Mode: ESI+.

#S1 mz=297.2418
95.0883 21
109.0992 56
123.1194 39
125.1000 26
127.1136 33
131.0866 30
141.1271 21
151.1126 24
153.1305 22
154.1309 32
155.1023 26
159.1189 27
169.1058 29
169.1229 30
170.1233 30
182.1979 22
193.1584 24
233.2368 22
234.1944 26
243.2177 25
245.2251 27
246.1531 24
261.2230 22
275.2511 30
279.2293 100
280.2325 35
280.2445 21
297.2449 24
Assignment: Best ion formula, uncertain: C18H33O3+. Much of the strong signal is not assigned to this ion. Observed at 392 s.

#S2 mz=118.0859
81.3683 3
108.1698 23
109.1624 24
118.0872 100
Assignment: Composition C5H12NO2+; not identified further. A better scan would help confirm this. Observed at 392 s.

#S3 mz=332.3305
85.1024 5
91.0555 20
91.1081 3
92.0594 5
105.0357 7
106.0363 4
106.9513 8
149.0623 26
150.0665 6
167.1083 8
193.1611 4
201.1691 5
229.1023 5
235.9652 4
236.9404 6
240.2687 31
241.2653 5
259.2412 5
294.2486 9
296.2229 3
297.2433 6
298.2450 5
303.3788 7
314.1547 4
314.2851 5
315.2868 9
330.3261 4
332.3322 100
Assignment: Tentatively Benzyl-dimethyl-tetradecylammonium, CCCCCCCCCCCCCC[N+](C)(C)Cc1ccccc1 or a related isomer (C23H42N, [M]+). Observed at 393 s.

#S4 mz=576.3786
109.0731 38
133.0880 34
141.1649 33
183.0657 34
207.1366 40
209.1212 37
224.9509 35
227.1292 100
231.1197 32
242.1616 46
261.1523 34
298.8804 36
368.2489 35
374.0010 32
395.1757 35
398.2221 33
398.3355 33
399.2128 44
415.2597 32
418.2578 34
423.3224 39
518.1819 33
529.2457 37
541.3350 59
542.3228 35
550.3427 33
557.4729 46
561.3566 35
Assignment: Best ion formula, uncertain: C26H58NO10S+. The call may need more than this one scan. Observed at 394 s.

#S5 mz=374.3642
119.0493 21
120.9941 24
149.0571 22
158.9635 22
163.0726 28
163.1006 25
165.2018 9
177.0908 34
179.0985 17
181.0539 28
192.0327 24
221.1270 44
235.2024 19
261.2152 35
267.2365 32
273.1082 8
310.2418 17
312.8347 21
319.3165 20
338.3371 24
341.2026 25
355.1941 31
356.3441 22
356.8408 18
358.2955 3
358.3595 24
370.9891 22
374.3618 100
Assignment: Best ion formula, uncertain: C22H48NO3+. A better scan would help confirm this. Much of the strong signal is not assigned to this ion. Observed at 395 s.

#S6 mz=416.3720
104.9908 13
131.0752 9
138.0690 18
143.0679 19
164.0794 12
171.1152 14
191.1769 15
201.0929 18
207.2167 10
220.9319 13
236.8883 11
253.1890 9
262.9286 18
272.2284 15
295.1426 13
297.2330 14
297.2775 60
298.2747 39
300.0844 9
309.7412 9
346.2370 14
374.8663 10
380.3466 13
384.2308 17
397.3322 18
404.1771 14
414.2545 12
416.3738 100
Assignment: Best ion formula, uncertain: C24H50NO4+. A better scan would help confirm this. Observed at 397 s.

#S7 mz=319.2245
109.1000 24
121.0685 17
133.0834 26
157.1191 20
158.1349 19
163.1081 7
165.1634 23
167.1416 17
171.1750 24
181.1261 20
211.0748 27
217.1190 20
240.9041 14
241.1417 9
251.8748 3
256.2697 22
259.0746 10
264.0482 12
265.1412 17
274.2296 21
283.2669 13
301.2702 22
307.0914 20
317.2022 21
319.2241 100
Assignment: Composition C18H32NaO3+; not identified further. Another ion of the same compound would help confirm this. Much of the strong signal is not assigned to this ion. Observed at 397 s.

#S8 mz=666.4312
111.1130 10
151.0814 11
183.1032 10
184.0740 100
199.1244 12
217.1365 8
271.1503 8 C21H19+
277.1970 13 C21H25+
289.1725 9
304.2206 13
307.1923 9
437.3303 9
461.2963 11
463.2908 9
483.1580 10
524.1539 9
533.9158 16
539.3359 15 C26H52O9P+
552.1813 10
597.2806 9
629.3970 9
633.2431 11
642.3904 9
659.9572 13
663.4639 9
664.0542 10
664.4619 12
666.4304 17 C33H65NO10P+ precursor
Assignment: Best ion formula, uncertain: C33H65NO10P+. A better scan would help confirm this. Observed at 399 s.

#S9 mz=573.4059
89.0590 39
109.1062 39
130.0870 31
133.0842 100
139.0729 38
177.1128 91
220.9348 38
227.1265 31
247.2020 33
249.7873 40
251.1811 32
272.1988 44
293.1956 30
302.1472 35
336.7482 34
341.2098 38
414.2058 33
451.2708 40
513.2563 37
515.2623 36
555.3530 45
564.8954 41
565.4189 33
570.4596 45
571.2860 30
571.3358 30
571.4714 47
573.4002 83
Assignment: By mass alone: 89.0590 C4H9O2+. Commonly read as 89.0590 (polyethylene glycol unit), though other structures fit. No formula scored well. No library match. Observed at 399 s.

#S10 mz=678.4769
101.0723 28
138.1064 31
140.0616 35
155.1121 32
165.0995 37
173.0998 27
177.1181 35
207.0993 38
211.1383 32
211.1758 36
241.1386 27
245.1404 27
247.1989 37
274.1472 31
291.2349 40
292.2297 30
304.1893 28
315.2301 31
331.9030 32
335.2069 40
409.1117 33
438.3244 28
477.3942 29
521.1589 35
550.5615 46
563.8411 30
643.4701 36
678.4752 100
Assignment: Best ion formula, uncertain: C35H68NO11+. A better scan would help confirm this. Much of the strong signal is not assigned to this ion. Observed at 399 s.

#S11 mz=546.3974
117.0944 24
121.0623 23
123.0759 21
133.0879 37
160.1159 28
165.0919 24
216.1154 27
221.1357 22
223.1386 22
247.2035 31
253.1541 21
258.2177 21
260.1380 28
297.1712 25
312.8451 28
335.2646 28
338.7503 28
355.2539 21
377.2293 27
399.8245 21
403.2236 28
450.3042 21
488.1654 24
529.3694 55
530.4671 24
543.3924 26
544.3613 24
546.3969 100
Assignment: Best ion formula, uncertain: C29H56NO8+. A better scan would help confirm this. Observed at 400 s.

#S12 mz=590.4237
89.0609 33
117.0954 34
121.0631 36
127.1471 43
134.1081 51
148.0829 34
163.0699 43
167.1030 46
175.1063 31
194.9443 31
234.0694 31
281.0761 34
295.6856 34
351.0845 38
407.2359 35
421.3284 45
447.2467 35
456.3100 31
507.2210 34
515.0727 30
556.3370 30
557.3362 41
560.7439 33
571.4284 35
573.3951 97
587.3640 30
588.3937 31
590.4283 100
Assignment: Best ion formula, uncertain: C31H60NO9+. A better scan would help confirm this. Much of the strong signal is not assigned to this ion. Observed at 400 s.

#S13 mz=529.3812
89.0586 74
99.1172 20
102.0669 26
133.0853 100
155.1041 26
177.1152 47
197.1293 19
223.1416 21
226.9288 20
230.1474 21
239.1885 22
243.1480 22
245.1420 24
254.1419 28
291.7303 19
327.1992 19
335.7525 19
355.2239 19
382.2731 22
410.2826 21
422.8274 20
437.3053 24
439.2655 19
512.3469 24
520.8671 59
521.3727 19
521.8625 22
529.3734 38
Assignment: By mass alone: 99.1172 C7H15+, 89.0586 C4H9O2+. Commonly read as 89.0586 (polyethylene glycol unit), though other structures fit. No formula scored well. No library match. Observed at 401 s.

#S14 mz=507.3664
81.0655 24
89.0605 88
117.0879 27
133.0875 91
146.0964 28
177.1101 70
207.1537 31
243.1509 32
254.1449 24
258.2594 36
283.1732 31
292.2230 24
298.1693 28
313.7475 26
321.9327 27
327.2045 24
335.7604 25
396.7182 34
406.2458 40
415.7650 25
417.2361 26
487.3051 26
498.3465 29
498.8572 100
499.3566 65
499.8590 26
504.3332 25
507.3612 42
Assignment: By mass alone: 146.0964 C10H12N+, 89.0605 C4H9O2+. Commonly read as 89.0605 (polyethylene glycol unit), though other structures fit. No formula scored well. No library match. Observed at 403 s.

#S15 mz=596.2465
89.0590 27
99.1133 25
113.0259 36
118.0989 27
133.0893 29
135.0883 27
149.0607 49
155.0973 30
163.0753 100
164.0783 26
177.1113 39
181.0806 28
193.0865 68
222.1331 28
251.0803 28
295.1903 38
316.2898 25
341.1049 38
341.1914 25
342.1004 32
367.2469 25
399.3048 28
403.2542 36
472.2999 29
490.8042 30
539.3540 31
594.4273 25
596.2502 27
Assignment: Best ion formula, uncertain: C32H38NO10+. The call may need more than this one scan. Observed at 405 s.

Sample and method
Organism: Homo sapiens
Mass spectrometer: maXis
Study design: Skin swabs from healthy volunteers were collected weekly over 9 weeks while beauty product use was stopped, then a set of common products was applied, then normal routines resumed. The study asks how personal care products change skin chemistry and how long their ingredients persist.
Material: skin swab, Foot
Clinical group: healthy
Time: week 8
Treatment: personal products resumed
Method: C18 positive ESI, maXis Q-TOF
Study: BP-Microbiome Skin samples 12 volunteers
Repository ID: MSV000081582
